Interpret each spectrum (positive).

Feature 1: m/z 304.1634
143.114 14
146.058 15
159.093 12 C10H11N2+
170.069 10
181.051 15
205.096 47 C11H13N2O2+ loss of C5H9NO
215.096 14
287.138 36 C16H19N2O3+ loss of NH3
288.148 12
304.165 100 precursor
Result: [M+H]+ of C16H21N3O3; a weak lead is Val-trp, CC(C)C(N)C(=O)NC(Cc1c[nH]c2ccccc12)C(=O)O or something close to it. Likely class: Carboxylic acids and derivatives. A better scan would help confirm this. Elutes at 141 s.
Candidates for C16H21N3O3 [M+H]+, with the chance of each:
  Val-trp, CC(C)C(N)C(=O)NC(Cc1c[nH]c2ccccc12)C(=O)O: 0.40
  2-(2-aminopentanoylamino)-3-(1H-indol-3-yl)propanoic acid, CCCC(N)C(=O)NC(Cc1c[nH]c2ccccc12)C(=O)O: 0.06
  tryptophylvaline, CC(C)C(NC(=O)C(N)Cc1c[nH]c2ccccc12)C(=O)O: 0.03
  none of these: 0.51

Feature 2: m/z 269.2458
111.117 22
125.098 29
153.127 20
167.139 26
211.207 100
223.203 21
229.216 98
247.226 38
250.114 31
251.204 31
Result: Ion formula probably C17H33O2+. Much of the strong signal is not assigned to this ion. Elutes at 142 s.

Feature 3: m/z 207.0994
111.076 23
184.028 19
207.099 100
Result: Ion formula probably C10H16NaO3+. A better scan would help confirm this. Elutes at 192 s.

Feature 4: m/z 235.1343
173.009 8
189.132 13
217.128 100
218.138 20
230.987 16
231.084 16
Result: Ion formula probably C11H23O3S+. A better scan would help confirm this. Elutes at 204 s.

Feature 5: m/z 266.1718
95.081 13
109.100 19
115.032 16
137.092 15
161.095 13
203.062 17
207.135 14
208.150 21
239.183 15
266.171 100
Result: Ion formula C13H25NNaO3+; adduct and structure open. This ion alone may not settle the call. Elutes at 244 s.

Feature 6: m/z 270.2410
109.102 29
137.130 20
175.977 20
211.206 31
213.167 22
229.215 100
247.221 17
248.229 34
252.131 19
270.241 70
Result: Ion formula probably C16H32NO2+. Elutes at 267 s.

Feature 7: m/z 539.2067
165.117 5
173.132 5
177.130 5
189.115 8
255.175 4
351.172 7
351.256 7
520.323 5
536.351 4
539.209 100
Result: Candidate ion formulas, none certain: C26H36KN4O4S+, score 0.51. Top candidate: [M+K]+ of C26H36N4O4S. If C26H36KN4O4S+: fragments: 351.256 C22H31N4+, 255.175 C18H23O+, 189.115 C7H17N4S+, 177.130 C9H21OS+, 173.132 C13H17+, 165.117 C5H17N4S+. Elutes at 290 s.

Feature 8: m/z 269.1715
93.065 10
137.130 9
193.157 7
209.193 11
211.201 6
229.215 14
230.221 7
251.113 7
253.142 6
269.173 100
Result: Ion formula C13H26NaO4+; adduct and structure open. This ion alone may not settle the call. Elutes at 304 s.

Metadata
Source: Homo sapiens
MS platform: maXis
Preparation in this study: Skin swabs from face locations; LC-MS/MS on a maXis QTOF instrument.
Material: facial skin swab
Time: day 14, 88 hours after use
Treatment: Colgate facial cleanser
Data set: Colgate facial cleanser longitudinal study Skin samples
